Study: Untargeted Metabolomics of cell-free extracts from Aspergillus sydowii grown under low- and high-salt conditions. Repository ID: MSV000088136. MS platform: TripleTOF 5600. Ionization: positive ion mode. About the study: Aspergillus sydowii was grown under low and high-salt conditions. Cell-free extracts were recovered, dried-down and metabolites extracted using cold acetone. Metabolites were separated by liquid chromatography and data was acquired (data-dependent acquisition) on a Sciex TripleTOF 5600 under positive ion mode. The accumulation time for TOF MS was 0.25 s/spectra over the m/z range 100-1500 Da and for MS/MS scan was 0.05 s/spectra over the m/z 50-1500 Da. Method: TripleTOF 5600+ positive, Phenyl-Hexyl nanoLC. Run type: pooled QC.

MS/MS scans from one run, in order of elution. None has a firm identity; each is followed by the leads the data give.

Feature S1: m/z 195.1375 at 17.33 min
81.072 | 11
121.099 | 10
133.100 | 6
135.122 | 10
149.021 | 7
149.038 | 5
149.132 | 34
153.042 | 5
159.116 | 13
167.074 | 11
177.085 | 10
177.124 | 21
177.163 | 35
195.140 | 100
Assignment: The ion is C12H19O2+.

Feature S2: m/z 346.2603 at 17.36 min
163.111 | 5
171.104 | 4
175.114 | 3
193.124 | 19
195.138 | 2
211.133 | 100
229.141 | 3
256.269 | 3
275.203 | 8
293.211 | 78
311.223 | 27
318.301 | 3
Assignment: Likely formula C18H32O5 ([M+NH4]+, ion C18H36NO5+). Some main peaks are unassigned, so the spectrum may be mixed.

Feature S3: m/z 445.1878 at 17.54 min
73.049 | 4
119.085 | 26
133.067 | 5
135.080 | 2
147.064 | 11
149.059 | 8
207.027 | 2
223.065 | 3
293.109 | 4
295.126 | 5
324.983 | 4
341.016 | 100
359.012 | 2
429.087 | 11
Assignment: Reads as siloxane background ion. (p = 0.95)

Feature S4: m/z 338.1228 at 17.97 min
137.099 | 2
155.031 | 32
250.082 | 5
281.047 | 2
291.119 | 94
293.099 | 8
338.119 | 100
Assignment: Likely formula C14H21NO7 ([M+Na]+, ion C14H21NNaO7+).

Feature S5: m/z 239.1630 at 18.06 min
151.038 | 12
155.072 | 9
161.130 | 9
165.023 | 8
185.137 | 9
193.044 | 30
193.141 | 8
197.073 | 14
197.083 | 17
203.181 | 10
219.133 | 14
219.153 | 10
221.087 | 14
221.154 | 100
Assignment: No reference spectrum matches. No confident formula. Mass differences fit H2O to 221.154.

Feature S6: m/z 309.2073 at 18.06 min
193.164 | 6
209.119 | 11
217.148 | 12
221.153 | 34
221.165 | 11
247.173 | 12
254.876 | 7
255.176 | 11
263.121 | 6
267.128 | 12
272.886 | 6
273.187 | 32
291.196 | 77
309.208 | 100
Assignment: Ion formula probably C18H29O4+. This scan alone may not settle the call. (p = 0.81).
Peak formulas, by exact mass: 309.208 C18H29O4+ (precursor) | 291.196 C18H27O3+ (H2O lost) | 273.187 C18H25O2+ (2 H2O lost) | 255.176 C18H23O+ (3 H2O lost) | 221.153 C14H21O2+ (C4H8O2 lost) | 209.119 C12H17O3+
Ranked candidates for C18H28O4 [M+H]+: 10% CCC(O)C=CC1C=CC(=O)C1CCCCCCCC(=O)O | 9% CC12CCC3C(C(=O)OC4CC(O)CCC43C)C1CCC2O | 7% 9-J1-PhytoP, CCC1C(=O)C=CC1C=CC(O)CCCCCCCC(=O)O | 6% 9-B1-PhytoP, CCC1=C(C=CC(O)CCCCCCCC(=O)O)C(=O)CC1 | 4% CCCCCC1=C(C=CC(O)CCCCC(=O)O)CCC1=O | 64% none of these

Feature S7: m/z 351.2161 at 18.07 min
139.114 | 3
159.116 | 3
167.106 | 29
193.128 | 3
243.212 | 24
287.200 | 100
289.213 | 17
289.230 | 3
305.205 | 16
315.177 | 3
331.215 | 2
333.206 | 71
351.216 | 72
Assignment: Likely formula C20H30O5 ([M+H]+, ion C20H31O5+). (p = 0.86).
Peak formulas, by exact mass: 351.216 C20H31O5+ (precursor) | 333.206 C20H29O4+ (H2O lost) | 287.200 C19H27O2+ (CH2O2 + H2O lost) | 243.212 C18H27+ | 167.106 C10H15O2+

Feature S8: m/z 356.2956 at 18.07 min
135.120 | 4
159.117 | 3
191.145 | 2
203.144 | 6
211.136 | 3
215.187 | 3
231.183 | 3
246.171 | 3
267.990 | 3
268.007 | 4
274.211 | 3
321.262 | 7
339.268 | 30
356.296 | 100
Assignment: Ion formula probably C24H38NO+. This ion alone may not settle the call. (p = 0.53).
Peak formulas, by exact mass: 356.296 C24H38NO+ (precursor) | 339.268 C24H35O+ (NH3 lost) | 203.144 C14H19O+ | 191.145 C13H19O+ | 159.117 C12H15+

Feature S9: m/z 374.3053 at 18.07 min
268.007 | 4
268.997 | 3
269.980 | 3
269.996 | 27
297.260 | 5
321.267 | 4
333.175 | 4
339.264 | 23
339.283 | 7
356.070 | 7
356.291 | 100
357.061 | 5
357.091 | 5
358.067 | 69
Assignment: Ion formula probably C24H40NO2+. This scan alone may not settle the call.

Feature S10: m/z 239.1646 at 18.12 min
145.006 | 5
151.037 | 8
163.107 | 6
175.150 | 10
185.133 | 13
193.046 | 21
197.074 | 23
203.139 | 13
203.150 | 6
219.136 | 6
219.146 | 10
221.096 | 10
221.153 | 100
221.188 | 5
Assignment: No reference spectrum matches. Tentative formulas, best first: C14H23O3+ (score 0.87, explains 34%). If right, neutral C14H22O3, [M+H]+. Under C14H23O3+: main product ions: 221.153 C14H21O2+, 185.133 C14H17+, 175.150 C13H19+. Mass differences fit 3 H2O to 185.133.

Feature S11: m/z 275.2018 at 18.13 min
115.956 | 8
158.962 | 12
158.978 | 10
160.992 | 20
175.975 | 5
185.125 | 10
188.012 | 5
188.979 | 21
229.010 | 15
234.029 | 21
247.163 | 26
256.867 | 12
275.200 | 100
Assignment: Ion formula probably C18H27O2+. This scan alone may not settle the call.

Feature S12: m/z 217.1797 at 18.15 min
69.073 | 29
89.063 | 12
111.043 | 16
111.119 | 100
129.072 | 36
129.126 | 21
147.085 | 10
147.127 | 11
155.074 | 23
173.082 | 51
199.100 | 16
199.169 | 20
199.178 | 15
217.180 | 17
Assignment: Likely formula C12H24O3 ([M+H]+, ion C12H25O3+).

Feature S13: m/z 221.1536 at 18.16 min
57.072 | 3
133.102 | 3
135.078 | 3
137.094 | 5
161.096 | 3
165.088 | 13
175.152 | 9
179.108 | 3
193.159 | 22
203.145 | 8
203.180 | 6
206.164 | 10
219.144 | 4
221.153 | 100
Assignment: The ion is C14H21O2+. This scan alone may not settle the call.

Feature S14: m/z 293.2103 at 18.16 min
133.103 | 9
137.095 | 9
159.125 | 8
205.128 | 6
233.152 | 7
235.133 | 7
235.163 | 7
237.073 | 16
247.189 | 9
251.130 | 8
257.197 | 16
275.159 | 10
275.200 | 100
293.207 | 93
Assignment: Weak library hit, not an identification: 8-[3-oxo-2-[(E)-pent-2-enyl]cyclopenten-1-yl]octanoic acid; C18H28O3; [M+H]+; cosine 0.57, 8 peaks. Tentative formulas, best first: C18H29O3+ (score 0.90, explains 33%). Under C18H29O3+: main product ions: 275.200 C18H27O2+, 235.133 C14H19O3+, 233.152 C15H21O2+, 133.103 C10H13+. Mass differences fit H2O to 275.200.

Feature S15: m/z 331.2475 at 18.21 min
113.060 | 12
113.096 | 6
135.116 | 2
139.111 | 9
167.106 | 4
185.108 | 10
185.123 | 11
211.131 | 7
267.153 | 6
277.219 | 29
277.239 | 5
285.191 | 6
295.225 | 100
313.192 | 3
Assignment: Ion formula probably C18H35O5+. Likely class: Fatty Acyls. (p = 0.60).
Peak formulas, by exact mass: 295.225 C18H31O3+ (2 H2O lost) | 277.239 C15H33O4+ (C3H2O lost) | 277.219 C18H29O2+ (3 H2O lost) | 139.111 C9H15O+ | 113.096 C7H13O+ | 113.060 C6H9O2+

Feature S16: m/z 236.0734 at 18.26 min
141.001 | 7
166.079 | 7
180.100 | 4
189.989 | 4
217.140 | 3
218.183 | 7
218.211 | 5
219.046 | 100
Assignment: Likely Diphenylsulfone, O=S(=O)(c1ccccc1)c1ccccc1 (C12H10O2S, [M+NH4]+). This scan alone may not settle the call. (p = 0.76).
Peak formulas, by exact mass: 219.046 C12H11O2S+ (NH3 lost) | 141.001 C6H5O2S+ from *S(=O)(=O)c1ccccc1
Ranked candidates for C12H10O2S [M+NH4]+: 76% Diphenylsulfone, O=S(=O)(c1ccccc1)c1ccccc1 | 24% none of these

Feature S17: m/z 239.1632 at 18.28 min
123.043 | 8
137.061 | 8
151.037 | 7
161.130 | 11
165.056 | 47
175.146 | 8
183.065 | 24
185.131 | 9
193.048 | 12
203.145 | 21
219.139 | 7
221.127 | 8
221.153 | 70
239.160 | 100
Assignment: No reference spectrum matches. No confident formula. Mass differences fit H2O to 221.153, 3 H2O to 185.131.

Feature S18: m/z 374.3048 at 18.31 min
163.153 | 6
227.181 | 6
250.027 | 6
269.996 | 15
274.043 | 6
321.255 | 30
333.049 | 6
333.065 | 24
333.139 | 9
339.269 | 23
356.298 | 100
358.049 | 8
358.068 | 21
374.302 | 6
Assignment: Likely formula C24H39NO2 ([M+H]+, ion C24H40NO2+). (p = 0.82).
Peak formulas, by exact mass: 374.302 C24H40NO2+ (precursor) | 356.298 C24H38NO+ (H2O lost) | 339.269 C24H35O+ (H2O + NH3 lost) | 227.181 C17H23+
Ranked candidates: 29% CC(CCC(N)=O)C1CCC2C3CC=C4CC(O)CCC4(C)C3CCC12C as [M+H]+ | 17% CC(CCC(N)=O)C1CCC2C3CCC4CC(O)CCC4(C)C3CC(O)C12C as [M+H-H2O]+ | 12% CC(CCC(N)=O)C1CCC2C3=CCC4CC(O)CCC4(C)C3CCC21C as [M+H]+ | 42% none of these

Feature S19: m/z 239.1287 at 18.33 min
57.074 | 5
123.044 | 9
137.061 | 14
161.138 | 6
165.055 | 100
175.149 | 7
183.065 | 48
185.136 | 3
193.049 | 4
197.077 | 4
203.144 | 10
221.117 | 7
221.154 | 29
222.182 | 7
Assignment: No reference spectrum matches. Tentative formulas, best first: C13H19O4+ (score 0.70, explains 48%). If right, neutral C13H18O4, [M+H]+. Under C13H19O4+: main product ions: 221.117 C13H17O3+, 183.065 C9H11O4+, 165.055 C9H9O3+, 137.061 C8H9O2+, 123.044 C7H7O2+.

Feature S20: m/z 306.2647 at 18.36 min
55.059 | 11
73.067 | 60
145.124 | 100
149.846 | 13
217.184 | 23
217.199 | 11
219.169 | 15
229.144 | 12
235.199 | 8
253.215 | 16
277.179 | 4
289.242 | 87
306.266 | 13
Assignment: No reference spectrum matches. No confident formula. Low-mass fragments fit 145.124 C8H17O2+, 73.067 C4H9O+.

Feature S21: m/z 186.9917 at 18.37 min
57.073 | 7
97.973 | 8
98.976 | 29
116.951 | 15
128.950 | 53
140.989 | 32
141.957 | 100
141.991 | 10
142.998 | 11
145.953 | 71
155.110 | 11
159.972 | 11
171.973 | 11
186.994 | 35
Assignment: Reads as inorganic or metal-containing ion. (p = 0.80)

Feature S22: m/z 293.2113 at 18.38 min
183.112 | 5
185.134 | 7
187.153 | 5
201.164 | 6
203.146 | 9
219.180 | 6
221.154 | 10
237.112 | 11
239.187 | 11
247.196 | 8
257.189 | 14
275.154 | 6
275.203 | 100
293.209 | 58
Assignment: Likely formula C18H28O3 ([M+H]+, ion C18H29O3+). (p = 0.84).
Peak formulas, by exact mass: 293.209 C18H29O3+ (precursor) | 275.203 C18H27O2+ (H2O lost) | 257.189 C18H25O+ (2 H2O lost) | 221.154 C14H21O2+ (C4H8O lost) | 203.146 C14H19O+ (C4H10O2 lost) | 201.164 C15H21+ (C3H8O3 lost)

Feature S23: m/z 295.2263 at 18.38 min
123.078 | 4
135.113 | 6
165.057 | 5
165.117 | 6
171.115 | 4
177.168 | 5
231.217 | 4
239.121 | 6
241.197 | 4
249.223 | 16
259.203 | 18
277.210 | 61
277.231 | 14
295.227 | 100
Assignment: Likely formula C18H30O3 ([M+H]+, ion C18H31O3+).

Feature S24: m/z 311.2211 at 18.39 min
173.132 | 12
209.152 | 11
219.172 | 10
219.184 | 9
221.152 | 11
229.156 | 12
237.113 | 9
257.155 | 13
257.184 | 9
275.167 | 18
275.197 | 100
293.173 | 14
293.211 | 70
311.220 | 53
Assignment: Likely formula C18H30O4 ([M+H]+, ion C18H31O4+).

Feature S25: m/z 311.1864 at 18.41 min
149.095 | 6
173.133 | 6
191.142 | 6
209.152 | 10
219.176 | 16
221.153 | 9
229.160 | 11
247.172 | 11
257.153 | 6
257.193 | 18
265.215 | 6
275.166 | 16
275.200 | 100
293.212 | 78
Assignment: The ion is C17H27O5+. This scan alone may not settle the call. Some main peaks are unassigned, so the spectrum may be mixed.

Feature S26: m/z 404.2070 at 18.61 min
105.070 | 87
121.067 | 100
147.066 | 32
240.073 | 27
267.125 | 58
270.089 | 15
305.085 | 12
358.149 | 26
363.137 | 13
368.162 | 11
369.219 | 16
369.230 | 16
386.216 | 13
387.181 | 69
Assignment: Ion formula probably C22H30NO6+. (p = 0.58).
Peak formulas, by exact mass: 387.181 C22H27O6+ (NH3 lost) | 267.125 C14H19O5+ | 147.066 C6H11O4+ | 121.067 C8H9O+ | 105.070 C8H9+
Ranked candidates for C22H26O6 [M+NH4]+: 38% Cc1ccc(C2OC3COC(c4ccc(C)cc4)OC3C(C(O)CO)O2)cc1 | 62% none of these

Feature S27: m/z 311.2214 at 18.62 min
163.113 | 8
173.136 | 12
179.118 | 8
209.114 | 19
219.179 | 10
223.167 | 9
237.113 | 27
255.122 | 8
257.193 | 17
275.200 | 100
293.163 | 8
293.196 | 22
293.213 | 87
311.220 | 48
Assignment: Likely formula C18H30O4 ([M+H]+, ion C18H31O4+). (p = 0.84).
Peak formulas, by exact mass: 311.220 C18H31O4+ (precursor) | 293.213 C18H29O3+ (H2O lost) | 275.200 C18H27O2+ (2 H2O lost) | 257.193 C18H25O+ (3 H2O lost) | 163.113 C11H15O+

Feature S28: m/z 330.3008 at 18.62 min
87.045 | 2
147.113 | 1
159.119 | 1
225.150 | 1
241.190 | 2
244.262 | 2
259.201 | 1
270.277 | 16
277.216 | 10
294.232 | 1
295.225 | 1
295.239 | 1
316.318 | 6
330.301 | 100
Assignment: Ion formula probably C19H40NO3+. (p = 0.63).
Peak formulas, by exact mass: 330.301 C19H40NO3+ (precursor) | 270.277 C17H36NO+ (C2H4O2 lost) | 244.262 C15H34NO+ (C4H6O2 lost) | 87.045 C4H7O2+
Ranked candidates for C19H36O3 [M+NH4]+: 14% 3-oxo-nonadecanoic acid, CCCCCCCCCCCCCCCCC(=O)CC(=O)O | 86% none of these

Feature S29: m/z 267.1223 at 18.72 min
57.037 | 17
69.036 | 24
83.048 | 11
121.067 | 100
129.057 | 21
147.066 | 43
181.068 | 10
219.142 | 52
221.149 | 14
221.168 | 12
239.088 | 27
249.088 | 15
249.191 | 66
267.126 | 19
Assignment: Ion formula probably C14H19O5+. This scan alone may not settle the call.
